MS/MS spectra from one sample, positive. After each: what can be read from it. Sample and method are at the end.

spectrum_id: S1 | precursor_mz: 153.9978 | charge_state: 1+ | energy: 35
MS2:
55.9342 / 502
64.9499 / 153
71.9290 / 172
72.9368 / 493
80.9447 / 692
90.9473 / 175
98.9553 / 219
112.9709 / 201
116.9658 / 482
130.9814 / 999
Reads as inorganic or metal-containing ion. (p = 0.80). Observed at 1.3 min.

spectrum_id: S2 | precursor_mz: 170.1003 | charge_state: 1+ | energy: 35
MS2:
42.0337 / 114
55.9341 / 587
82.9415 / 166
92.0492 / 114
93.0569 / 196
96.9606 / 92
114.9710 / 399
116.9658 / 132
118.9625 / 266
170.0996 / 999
Tentative composition C8H13N2O2+. The selected precursor is its M+1 isotope peak. Observed at 1.4 min.

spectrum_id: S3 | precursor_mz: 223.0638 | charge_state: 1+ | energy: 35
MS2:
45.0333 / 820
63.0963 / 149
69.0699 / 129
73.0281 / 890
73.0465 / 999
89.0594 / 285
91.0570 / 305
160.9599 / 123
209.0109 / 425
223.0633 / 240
Reads as metal adduct ion. A better scan would help confirm this. (p = 0.90). Observed at 1.4 min.

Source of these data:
Source: Homo sapiens
MS platform: Thermo Orbitrap Fusion Lumos Tribrid
Sample metadata: time: day 28 after CAR T infusion; clinical group: leukemia, long-term responder to CD19 CAR T therapy; treatment: CD19 CAR T cell therapy; method: reversed-phase positive; material: bone marrow serum; sample source: Bone marrow serum
Study: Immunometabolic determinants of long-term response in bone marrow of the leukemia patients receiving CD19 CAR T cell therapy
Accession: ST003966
